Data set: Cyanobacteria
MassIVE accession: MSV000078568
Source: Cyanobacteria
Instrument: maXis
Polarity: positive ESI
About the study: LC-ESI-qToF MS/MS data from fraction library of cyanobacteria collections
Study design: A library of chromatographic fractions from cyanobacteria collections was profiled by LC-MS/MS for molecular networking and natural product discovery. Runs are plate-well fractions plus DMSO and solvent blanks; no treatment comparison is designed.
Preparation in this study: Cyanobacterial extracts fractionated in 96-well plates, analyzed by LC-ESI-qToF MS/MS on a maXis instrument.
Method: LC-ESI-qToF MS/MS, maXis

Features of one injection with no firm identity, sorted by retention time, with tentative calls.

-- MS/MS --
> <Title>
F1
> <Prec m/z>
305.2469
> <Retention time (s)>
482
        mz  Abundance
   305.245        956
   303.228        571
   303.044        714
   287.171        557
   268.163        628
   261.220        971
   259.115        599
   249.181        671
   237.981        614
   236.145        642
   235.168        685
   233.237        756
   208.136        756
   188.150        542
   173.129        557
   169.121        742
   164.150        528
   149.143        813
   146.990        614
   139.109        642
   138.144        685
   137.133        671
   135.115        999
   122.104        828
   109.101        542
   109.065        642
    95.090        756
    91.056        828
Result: Best ion formula, uncertain: C20H33O2+. This scan alone may not settle the call. Much of the strong signal is not assigned to this ion.

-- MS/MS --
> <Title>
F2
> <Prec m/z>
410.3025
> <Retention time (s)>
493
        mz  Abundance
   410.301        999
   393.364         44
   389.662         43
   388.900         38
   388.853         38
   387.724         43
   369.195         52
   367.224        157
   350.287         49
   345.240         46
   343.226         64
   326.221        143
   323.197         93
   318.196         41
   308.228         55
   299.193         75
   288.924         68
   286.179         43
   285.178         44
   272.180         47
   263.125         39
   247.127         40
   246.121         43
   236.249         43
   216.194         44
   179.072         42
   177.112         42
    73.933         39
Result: Best ion formula, uncertain: C25H41NNaO2+. Another ion of the same compound would help confirm this.

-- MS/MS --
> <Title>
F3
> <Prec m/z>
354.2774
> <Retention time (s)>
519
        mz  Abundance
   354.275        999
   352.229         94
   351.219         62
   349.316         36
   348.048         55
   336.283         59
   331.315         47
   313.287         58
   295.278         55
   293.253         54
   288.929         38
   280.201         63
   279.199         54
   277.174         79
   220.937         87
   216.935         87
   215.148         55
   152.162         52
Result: Best ion formula, uncertain: C22H37NNaO+. Another ion of the same compound would help confirm this.

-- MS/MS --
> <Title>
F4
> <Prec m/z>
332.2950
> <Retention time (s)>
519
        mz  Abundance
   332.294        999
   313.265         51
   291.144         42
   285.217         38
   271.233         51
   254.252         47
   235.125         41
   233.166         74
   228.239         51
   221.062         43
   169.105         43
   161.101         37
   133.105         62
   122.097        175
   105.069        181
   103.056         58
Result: Best ion formula, uncertain: C22H38NO+.

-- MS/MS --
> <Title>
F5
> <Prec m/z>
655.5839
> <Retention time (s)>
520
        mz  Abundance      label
   623.339         59
   623.274         48
   615.443         54
   605.804         50
   531.298         47
   476.387         67
   458.666         59
   457.303         61
   406.872         47
   396.322         47
   391.216         48
   371.308         68
   370.298         45
   365.677         48
   364.228         63
   362.858         54
   355.218         49
   354.281         81
   340.289        269
   339.286        999
   322.245         53
   321.242         94
   307.224        148
   278.249         52
   263.122         46
   239.133         48
   193.195         53  C14H25+
   166.093         88
Result: Best ion formula, uncertain: C38H80NaO6+. This scan alone may not settle the call. (p = 0.87)

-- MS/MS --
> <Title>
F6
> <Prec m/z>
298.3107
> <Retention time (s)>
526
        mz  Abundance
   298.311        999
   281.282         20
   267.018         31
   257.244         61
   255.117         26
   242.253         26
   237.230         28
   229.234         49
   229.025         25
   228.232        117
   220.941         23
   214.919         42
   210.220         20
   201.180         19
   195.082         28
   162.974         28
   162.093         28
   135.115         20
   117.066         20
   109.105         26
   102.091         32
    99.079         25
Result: Best ion formula, uncertain: C19H40NO+.

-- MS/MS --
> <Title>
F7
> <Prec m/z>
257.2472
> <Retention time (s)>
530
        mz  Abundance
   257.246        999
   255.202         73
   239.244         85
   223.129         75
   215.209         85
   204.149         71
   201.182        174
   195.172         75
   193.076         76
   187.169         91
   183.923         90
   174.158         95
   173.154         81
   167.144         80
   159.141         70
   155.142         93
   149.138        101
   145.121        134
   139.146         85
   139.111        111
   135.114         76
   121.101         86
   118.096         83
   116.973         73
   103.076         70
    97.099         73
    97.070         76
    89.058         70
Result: Best ion formula, uncertain: C16H33O2+.

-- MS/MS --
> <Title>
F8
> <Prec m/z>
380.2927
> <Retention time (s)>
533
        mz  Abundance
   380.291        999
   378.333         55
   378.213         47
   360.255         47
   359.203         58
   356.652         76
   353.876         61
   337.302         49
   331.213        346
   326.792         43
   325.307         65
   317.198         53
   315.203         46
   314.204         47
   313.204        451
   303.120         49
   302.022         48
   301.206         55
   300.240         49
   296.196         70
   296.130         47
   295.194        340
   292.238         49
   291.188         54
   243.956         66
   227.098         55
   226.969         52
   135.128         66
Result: Best ion formula, uncertain: C24H39NNaO+. Another ion of the same compound would help confirm this.

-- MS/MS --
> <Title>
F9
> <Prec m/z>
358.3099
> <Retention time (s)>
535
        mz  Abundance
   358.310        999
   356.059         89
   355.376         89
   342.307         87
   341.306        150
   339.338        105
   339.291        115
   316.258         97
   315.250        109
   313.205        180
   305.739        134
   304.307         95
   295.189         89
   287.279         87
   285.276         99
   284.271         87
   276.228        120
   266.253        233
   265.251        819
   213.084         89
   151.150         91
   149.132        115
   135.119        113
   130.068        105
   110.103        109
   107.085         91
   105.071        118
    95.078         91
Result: Best ion formula, uncertain: C24H40NO+.

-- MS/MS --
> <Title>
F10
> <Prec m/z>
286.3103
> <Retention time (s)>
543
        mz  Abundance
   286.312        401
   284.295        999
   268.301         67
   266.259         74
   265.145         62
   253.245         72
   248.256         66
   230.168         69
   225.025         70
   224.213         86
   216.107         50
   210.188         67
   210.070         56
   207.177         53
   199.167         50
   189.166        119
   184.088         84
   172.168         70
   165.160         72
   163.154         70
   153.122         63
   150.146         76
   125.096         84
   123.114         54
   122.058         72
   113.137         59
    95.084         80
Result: Best ion formula, uncertain: C18H40NO+.

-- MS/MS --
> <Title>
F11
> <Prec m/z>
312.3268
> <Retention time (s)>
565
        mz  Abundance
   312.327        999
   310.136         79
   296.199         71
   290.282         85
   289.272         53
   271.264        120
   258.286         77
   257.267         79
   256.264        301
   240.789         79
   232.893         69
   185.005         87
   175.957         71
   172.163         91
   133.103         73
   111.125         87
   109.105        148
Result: Composition C20H42NO+; not identified further. This scan alone may not settle the call.

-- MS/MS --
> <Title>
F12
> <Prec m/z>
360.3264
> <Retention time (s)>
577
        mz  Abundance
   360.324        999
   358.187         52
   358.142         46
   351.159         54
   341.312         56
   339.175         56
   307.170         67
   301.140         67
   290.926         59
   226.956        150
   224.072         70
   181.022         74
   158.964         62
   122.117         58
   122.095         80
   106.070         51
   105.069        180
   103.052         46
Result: Composition C24H42NO+; not identified further. This scan alone may not settle the call.

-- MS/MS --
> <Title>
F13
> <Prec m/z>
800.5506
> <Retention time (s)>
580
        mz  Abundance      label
   800.550        999 precursor
   797.547         37
   763.322         38
   716.295         41
   675.380         37
   666.516         49
   662.229         36
   660.474         33 C35H66NO10+ (loss of C8H12O2)
   625.522        116
   624.519        400 C37H70NO6+ (loss of C6H8O6)
   574.309         55
   570.895         37
   565.127         34
   517.349         40
   512.800         33
   495.413         40
   494.576         37
   494.099         35
   450.802         35
   437.172         37
   394.198         42
   376.898         51
   320.876         35
   307.219         39
   268.953         40
   201.033         51
   162.935         42
   160.052         46
Result: Best ion formula, uncertain: C43H78NO12+. Another ion of the same compound would help confirm this. (p = 0.74)

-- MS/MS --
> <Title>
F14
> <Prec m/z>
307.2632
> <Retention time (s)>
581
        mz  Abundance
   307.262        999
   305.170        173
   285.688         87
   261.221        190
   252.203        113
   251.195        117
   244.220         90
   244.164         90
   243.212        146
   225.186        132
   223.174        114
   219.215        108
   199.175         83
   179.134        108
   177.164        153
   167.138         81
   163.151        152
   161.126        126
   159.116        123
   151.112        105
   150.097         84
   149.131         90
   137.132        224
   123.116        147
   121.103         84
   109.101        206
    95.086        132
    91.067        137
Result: Composition C20H35O2+; not identified further.

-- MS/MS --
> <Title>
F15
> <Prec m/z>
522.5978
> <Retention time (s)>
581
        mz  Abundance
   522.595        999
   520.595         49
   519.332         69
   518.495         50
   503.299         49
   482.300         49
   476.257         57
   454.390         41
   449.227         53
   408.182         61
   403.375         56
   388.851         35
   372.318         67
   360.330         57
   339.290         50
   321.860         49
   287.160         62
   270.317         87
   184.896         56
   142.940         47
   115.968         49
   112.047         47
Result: Best ion formula, uncertain: C36H76N+. This scan alone may not settle the call.

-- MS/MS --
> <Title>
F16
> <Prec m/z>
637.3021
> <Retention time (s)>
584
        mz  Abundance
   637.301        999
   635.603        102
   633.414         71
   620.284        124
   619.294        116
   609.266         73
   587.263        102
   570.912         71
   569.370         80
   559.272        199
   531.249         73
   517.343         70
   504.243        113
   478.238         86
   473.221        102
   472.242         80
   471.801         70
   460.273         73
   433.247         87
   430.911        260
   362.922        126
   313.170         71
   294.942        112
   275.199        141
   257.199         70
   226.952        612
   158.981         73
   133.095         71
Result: Best ion formula, uncertain: C37H41N4O6+. This scan alone may not settle the call.

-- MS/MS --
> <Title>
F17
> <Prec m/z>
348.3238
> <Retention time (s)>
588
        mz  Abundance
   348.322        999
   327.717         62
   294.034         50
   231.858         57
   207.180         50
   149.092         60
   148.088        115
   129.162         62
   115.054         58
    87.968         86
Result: Best ion formula, uncertain: C21H43NNaO+. Another ion of the same compound would help confirm this.

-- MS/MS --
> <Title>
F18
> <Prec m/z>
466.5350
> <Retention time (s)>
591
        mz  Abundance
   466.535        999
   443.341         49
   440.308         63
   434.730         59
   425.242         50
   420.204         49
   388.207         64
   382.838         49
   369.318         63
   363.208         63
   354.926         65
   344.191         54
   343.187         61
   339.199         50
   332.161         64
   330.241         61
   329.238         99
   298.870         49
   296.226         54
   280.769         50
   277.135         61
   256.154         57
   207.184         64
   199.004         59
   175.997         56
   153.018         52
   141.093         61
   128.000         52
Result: Best ion formula, uncertain: C32H68N+. This scan alone may not settle the call.

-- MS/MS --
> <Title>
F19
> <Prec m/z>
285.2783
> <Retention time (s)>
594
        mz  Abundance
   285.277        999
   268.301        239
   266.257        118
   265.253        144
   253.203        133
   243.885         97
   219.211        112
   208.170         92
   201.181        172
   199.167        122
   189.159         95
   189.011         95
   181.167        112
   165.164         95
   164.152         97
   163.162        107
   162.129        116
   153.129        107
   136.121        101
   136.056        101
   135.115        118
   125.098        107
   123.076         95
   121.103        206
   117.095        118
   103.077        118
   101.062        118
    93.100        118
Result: Best ion formula, uncertain: C18H37O2+. This scan alone may not settle the call.
